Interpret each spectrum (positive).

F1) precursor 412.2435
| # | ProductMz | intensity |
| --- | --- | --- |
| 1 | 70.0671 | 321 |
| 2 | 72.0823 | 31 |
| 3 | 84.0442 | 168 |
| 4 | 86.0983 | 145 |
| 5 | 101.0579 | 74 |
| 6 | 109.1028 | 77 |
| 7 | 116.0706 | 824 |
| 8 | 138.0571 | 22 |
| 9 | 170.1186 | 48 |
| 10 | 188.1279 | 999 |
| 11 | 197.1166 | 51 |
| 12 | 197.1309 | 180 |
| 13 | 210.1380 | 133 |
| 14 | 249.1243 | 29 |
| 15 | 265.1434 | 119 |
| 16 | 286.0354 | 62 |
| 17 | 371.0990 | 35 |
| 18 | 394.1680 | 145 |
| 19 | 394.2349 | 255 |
Mass differences fit H2O to 394.2349. Fragments: 394.2349 C20H32N3O5+, 188.1279 C9H18NO3+, 116.0706 C5H10NO2+, 84.0442 C4H6NO+. Ion C20H34N3O6+, likely [M+H]+ of C20H33N3O6; structure open. Class: Carboxylic acids and derivatives. Retention 876 s.

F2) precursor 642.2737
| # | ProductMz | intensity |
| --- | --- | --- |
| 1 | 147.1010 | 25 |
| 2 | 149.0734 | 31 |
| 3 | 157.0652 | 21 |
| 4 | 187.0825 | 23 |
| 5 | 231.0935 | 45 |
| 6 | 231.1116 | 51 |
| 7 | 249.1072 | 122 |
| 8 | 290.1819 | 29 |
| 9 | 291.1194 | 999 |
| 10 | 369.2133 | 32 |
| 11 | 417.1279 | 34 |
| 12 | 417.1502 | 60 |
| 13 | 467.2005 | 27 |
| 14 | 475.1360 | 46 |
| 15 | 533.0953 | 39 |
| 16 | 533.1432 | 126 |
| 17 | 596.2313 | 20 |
Ion formula probably C30H44NO14+. Retention 877 s.

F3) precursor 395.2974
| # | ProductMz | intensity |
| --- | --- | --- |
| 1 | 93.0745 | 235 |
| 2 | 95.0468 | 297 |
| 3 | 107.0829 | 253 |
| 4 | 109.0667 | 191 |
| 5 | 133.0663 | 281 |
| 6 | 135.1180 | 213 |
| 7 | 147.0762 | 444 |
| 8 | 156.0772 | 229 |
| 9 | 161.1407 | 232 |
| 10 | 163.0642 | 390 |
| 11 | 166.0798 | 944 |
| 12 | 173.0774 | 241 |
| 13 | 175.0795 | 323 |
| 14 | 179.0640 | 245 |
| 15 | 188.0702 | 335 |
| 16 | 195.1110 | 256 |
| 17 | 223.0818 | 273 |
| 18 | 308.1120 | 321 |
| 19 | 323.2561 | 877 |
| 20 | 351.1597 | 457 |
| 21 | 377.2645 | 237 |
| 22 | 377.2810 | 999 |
Fragments with one fitting formula: 161.1407 C6H17N4O+, 147.0762 C5H11N2O3+, 135.1180 C10H15+. No confident formula. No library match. Retention 877 s.

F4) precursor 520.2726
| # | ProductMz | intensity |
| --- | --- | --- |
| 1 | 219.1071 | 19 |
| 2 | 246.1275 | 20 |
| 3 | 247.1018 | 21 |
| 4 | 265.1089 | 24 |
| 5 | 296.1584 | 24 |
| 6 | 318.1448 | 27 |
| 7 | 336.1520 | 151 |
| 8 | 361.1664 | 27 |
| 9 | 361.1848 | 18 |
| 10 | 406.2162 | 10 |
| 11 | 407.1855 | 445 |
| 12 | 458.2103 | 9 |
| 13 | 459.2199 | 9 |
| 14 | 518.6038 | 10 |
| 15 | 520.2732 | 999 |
Ion C23H39N5NaO7+, likely [M+Na]+ of C23H39N5O7; structure open. Class: Polypeptides. Another ion of the same compound would help confirm this. Retention 878 s.

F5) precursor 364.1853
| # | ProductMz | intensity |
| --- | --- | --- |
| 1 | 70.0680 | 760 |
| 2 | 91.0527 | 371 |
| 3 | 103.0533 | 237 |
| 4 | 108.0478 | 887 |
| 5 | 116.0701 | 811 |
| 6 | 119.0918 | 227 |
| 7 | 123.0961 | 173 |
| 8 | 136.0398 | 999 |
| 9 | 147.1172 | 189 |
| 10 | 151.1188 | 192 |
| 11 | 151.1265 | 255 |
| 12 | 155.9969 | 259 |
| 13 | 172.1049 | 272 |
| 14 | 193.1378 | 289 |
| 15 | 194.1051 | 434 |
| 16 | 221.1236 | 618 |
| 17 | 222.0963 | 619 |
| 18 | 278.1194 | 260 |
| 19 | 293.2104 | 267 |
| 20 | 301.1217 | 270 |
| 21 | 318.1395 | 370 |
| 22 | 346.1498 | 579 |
Fragments with one fitting formula: 147.1172 C11H15+, 116.0701 C5H10NO2+. No confident formula. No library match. Retention 878 s.

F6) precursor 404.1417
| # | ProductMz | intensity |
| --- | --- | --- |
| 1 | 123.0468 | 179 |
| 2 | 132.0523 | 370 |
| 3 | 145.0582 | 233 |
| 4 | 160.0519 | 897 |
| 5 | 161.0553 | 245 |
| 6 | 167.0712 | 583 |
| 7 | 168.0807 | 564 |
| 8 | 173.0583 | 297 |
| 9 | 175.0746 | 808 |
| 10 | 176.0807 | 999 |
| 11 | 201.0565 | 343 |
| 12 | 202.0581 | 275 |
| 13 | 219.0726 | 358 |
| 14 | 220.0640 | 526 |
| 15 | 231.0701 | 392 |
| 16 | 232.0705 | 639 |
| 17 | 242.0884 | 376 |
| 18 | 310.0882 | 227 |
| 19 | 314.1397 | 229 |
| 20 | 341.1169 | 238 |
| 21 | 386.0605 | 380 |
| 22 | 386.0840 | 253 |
Ranked ion formulas (unconfirmed): C20H20F2N3O4+ (91% of fragment height). The first would be C20H19F2N3O4 as [M+H]+. Under C20H20F2N3O4+: peaks explained: 219.0726 C12H9F2N2+, 168.0807 C12H10N+. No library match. Retention 879 s.

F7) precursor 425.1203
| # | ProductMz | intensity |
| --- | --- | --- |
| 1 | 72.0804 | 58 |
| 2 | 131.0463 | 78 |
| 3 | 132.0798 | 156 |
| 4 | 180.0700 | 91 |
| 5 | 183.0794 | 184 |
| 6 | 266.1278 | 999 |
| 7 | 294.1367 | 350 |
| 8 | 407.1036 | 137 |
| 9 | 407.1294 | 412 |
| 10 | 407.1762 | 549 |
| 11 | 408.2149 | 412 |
The ion is C21H22NaO8+. Another ion of the same compound would help confirm this. Retention 879 s.

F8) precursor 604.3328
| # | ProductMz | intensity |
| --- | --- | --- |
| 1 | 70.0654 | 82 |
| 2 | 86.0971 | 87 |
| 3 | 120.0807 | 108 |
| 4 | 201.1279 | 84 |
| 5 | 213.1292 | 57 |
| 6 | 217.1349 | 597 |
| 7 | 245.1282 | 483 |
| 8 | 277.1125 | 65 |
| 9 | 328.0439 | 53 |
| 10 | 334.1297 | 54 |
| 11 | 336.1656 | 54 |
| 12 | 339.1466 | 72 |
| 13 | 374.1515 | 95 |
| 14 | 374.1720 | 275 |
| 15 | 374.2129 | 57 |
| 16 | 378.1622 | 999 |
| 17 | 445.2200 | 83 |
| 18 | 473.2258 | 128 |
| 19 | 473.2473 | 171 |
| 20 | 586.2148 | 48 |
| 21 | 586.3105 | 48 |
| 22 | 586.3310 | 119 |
Peaks explained: 378.1622 C13H24N5O8+, 217.1349 C13H17N2O+. Ion formula probably C30H46N5O8+. Retention 879 s.
Structure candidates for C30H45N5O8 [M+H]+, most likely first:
CC(C)CC(NC(=O)C(NC(=O)C(CCC(=O)O)NC(=O)C(Cc1ccccc1)NC(=O)C1CCCN1)C(C)C)C(=O)O (in silico): 8%
CC(C)CC(N)C(=O)N1CCCC1C(=O)NC(CC(=O)O)C(=O)NC(CC(C)C)C(=O)NC(Cc1ccccc1)C(=O)O: 6%
CC(C)CC(NC(=O)C1CCCN1C(=O)C(N)CCC(=O)O)C(=O)NC(Cc1ccccc1)C(=O)NC(C(=O)O)C(C)C: 5%
CC(C)CC(NC(=O)C(Cc1ccccc1)NC(=O)C1CCCN1C(=O)C(N)C(C)C)C(=O)NC(CCC(=O)O)C(=O)O: 3%
something else: 78%

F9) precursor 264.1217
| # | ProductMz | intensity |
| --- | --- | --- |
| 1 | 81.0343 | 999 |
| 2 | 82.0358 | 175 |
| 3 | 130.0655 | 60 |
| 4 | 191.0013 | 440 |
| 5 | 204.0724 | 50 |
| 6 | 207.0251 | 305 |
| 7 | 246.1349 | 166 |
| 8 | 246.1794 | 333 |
Fragments with one fitting formula: 130.0655 C9H8N+, 81.0343 C5H5O+. No confident formula. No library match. Retention 879 s.

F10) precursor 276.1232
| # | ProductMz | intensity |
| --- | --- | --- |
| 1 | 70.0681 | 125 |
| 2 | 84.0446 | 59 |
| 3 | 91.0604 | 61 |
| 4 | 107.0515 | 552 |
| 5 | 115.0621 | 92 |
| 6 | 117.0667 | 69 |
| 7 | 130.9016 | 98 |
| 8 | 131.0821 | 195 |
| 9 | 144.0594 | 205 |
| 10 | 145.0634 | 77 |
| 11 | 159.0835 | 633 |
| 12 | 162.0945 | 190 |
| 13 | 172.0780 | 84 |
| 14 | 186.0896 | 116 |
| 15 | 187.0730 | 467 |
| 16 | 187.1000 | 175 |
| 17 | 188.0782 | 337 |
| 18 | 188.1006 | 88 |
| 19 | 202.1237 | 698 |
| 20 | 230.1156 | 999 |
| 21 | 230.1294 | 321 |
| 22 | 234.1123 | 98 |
Mass differences fit C2H2O3 to 202.1237. Main product ions: 234.1123 C13H16NO3+, 202.1237 C13H16NO+. Ion C15H18NO4+, likely [M+H]+ of C15H17NO4; structure open. Retention 880 s.

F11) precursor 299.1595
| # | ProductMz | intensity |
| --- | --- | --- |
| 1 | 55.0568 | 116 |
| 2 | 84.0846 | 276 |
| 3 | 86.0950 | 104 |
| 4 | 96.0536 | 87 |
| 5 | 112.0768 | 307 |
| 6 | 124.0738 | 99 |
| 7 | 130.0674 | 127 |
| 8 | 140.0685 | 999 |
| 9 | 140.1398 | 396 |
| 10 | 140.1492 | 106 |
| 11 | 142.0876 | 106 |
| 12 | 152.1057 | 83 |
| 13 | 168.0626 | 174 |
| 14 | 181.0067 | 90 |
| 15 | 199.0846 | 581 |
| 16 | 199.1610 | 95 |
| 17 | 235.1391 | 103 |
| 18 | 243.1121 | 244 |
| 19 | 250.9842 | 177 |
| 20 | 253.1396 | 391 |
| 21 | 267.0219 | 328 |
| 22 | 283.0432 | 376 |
Fragments with one fitting formula: 142.0876 C7H12NO2+, 112.0768 C6H10NO+. No confident formula. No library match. Retention 880 s.

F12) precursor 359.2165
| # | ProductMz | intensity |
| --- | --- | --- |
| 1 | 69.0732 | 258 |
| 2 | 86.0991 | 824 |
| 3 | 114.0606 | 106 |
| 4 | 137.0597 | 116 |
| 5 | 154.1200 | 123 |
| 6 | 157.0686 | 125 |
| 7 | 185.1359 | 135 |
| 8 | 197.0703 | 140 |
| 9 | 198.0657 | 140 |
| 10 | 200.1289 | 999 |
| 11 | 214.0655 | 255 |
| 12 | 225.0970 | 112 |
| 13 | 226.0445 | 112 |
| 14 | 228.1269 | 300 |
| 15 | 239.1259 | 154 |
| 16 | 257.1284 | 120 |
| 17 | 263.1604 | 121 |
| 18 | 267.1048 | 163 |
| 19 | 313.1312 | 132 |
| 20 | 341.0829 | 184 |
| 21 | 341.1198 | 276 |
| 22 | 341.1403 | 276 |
Main product ions: 239.1259 C8H19N2O6+, 200.1289 C10H18NO3+, 197.0703 C12H9N2O+. Ion formula probably C17H31N2O6+. Much of the strong signal is not assigned to this ion. Retention 880 s.

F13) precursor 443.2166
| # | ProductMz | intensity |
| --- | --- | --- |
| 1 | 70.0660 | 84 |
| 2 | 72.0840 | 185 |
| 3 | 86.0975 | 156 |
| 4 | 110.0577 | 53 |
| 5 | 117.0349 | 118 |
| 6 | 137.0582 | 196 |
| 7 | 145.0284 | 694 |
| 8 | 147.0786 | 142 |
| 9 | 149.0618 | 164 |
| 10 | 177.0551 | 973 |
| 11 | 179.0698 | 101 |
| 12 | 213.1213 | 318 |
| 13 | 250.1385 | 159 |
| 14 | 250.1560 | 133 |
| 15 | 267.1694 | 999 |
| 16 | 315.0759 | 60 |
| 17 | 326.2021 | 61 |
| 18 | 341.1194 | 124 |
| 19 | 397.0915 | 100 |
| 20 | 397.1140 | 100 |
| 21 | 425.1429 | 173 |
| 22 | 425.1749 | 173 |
Fragments with one fitting formula: 86.0975 C5H12N+, 70.0660 C4H8N+. Commonly read as 86.0975 (leucine or isoleucine immonium), though other structures fit. No confident formula. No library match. Retention 880 s.

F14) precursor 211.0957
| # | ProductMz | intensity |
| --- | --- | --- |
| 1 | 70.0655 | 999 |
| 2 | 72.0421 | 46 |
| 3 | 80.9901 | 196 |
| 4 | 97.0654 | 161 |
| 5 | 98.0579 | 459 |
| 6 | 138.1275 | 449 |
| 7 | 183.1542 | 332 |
Fragments with one fitting formula: 70.0655 C4H8N+. Commonly read as 70.0655 (proline immonium), though other structures fit. No confident formula. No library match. Retention 881 s.

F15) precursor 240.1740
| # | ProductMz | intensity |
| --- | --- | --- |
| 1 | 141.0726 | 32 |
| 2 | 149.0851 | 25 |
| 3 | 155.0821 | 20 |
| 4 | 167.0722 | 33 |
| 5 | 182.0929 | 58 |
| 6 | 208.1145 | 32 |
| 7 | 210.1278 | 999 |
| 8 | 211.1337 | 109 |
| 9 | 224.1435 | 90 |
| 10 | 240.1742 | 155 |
Main product ions: 224.1435 C16H18N+, 210.1278 C15H16N+. Ion C17H22N+, likely [M+H]+ of C17H21N; structure open. Retention 881 s.

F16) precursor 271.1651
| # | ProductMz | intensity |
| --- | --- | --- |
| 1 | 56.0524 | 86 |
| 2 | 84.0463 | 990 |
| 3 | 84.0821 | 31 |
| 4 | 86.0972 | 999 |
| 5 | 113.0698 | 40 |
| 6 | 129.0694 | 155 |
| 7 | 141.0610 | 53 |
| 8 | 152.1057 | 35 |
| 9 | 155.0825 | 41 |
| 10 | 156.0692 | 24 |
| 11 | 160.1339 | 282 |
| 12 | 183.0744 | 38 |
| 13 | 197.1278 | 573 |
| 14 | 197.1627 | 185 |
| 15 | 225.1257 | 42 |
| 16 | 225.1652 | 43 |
Ion C13H23N2O4+, likely [M+H]+ of C13H22N2O4; structure open. A better scan would help confirm this. Retention 881 s.

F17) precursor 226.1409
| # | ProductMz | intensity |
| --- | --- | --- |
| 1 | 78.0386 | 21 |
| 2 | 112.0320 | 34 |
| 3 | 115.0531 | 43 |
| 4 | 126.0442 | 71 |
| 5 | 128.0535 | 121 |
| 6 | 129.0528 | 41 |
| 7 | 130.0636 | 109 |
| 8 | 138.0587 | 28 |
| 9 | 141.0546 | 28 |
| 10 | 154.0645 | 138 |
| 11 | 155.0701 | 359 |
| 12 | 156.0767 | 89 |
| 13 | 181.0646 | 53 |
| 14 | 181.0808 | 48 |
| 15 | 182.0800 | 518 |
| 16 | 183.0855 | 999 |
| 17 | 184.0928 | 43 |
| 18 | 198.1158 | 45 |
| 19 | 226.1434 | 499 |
Ion formula probably C15H17N2+. What was isolated is the M+1 isotope of that ion. Retention 882 s.

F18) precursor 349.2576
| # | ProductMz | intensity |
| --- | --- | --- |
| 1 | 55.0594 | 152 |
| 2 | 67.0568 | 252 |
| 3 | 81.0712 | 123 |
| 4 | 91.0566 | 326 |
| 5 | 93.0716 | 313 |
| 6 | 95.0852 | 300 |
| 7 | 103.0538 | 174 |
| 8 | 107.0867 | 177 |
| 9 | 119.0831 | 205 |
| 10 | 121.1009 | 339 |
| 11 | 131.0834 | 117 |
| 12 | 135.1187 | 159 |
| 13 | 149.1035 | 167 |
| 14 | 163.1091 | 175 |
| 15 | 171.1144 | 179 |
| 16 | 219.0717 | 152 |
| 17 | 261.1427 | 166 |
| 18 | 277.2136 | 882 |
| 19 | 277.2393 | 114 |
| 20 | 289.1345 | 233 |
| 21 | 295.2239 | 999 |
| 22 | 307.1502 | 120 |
Main product ions: 121.1009 C9H13+, 95.0852 C7H11+. Ion formula probably C18H37O6+. Retention 882 s.

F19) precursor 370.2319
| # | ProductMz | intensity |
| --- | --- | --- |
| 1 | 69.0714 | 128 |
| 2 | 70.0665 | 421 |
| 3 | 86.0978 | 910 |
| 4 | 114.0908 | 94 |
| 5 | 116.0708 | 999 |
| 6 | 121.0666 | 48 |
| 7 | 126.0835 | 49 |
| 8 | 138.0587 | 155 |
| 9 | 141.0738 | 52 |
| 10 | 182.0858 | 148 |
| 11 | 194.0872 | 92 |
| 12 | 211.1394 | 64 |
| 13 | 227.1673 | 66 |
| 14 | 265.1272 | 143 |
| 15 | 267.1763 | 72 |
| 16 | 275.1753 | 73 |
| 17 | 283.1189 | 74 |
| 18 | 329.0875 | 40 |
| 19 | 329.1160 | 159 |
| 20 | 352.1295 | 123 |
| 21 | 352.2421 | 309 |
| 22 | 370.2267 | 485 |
Ion formula probably C16H33N3NaO5+. Another ion of the same compound would help confirm this. Retention 882 s.

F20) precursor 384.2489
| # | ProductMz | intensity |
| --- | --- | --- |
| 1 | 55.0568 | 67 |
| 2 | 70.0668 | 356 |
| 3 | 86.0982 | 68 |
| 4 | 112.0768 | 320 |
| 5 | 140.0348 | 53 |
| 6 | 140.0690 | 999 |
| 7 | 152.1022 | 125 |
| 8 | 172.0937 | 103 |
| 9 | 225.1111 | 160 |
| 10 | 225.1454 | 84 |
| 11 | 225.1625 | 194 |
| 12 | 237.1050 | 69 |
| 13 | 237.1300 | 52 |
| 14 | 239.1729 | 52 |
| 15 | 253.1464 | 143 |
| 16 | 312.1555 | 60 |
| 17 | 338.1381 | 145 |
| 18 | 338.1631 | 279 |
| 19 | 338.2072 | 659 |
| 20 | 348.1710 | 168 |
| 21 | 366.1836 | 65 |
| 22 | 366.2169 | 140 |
Mass differences fit C2H6O to 338.2072. Fragment formulas: 338.2072 C17H28N3O4+, 112.0768 C6H10NO+. Ion formula probably C19H34N3O5+. Retention 882 s.

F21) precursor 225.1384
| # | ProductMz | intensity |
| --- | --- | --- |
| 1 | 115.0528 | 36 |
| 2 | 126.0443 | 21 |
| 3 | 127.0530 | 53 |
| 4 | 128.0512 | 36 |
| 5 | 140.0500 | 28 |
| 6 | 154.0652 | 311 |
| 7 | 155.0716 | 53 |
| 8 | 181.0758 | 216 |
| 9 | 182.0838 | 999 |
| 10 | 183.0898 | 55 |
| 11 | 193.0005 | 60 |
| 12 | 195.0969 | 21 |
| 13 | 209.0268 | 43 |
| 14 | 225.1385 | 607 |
Ion formula probably C15H17N2+. The call may need more than this one scan. Retention 883 s.
Structure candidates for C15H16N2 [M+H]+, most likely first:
1-(2-methylpropyl)-9H-pyrido[3,4-b]indole, CC(C)Cc1nccc2c1[nH]c1ccccc12: 27%
1-butyl-9H-pyrido[3,4-b]indole, CCCCc1nccc2c1[nH]c1ccccc12: 11%
Marinoquinoline B, CC(C)Cc1nc2ccccc2c2cc[nH]c12: 3%
something else: 59%

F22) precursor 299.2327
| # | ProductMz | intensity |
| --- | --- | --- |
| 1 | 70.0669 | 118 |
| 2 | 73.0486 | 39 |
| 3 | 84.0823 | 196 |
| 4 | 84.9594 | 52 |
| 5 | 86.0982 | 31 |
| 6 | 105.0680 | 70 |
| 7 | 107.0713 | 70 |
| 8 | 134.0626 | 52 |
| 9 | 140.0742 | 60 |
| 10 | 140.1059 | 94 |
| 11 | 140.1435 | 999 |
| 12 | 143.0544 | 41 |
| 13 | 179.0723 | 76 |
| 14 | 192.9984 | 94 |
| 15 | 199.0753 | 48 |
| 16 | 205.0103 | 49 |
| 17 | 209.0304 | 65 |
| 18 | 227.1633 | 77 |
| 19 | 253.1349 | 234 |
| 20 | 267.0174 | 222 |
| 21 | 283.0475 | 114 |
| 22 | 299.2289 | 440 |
Fragments: 227.1633 C13H23O3+, 140.1435 C9H18N+, 107.0713 C4H11O3+. Ion C16H31N2O3+, likely [M+H]+ of C16H30N2O3; structure open. Retention 883 s.

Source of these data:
Source given for the study: vinegar
Mass spectrometer: Agilent 5977B,  TripleTOF5600
Material: commercial vinegar
Data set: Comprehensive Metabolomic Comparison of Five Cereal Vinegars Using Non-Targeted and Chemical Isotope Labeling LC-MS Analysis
